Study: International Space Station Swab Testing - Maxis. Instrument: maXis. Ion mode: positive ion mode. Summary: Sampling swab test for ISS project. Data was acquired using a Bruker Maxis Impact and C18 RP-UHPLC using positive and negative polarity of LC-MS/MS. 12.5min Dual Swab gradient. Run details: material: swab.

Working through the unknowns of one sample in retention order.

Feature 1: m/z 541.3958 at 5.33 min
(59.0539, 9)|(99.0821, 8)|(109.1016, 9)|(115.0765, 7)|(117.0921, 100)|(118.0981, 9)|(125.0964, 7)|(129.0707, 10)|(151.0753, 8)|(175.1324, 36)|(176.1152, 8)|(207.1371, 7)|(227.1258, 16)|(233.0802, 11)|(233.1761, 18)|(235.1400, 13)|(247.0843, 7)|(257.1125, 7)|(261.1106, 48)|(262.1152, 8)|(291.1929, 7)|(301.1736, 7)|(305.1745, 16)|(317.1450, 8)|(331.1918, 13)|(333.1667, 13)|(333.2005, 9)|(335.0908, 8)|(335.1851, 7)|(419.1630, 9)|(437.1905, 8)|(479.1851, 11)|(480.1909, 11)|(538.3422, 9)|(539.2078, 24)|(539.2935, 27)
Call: [M+H]+ of C27H56O10, probably PPG (9), CC(O)COC(C)COC(C)COC(C)COC(C)COC(C)COC(C)COC(C)COC(C)CO.

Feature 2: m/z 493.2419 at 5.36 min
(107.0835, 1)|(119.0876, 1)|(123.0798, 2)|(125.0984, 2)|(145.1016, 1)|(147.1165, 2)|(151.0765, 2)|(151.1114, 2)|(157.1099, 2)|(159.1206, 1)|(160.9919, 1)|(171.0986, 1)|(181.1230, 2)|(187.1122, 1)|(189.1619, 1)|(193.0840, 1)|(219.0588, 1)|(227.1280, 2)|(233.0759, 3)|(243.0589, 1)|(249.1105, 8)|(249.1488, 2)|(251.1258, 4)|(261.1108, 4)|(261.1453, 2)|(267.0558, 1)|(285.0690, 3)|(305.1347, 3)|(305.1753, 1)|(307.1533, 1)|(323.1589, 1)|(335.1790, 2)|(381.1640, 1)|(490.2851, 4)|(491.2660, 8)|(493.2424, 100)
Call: C24H38NaO9+; most likely C24H38O9 as [M+Na]+. No structure assigned. A better scan would help confirm this.
Peak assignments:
  493.2424 = C24H38NaO9+ precursor
  305.1347 = C15H22NaO5+
  261.1453 = C14H22NaO3+
  193.0840 = C9H14NaO3+
  181.1230 = C11H17O2+
  171.0986 = C7H16NaO3+
  160.9919 = CH5O9+
  151.0765 = C9H11O2+
  145.1016 = C11H13+
  125.0984 = C8H13O+
  119.0876 = C9H11+

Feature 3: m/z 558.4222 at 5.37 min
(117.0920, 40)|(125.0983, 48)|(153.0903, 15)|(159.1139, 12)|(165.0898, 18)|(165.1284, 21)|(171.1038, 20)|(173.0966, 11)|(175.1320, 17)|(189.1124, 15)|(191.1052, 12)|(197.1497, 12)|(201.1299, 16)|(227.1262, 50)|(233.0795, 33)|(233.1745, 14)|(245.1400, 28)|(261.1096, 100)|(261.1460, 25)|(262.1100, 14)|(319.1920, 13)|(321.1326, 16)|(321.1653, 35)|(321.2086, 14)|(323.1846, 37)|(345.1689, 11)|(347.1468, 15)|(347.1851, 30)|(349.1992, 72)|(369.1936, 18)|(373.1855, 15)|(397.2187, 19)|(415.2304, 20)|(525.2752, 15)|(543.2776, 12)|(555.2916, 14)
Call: Ion formula probably C27H60NO10+. Another ion of the same compound would help confirm this.
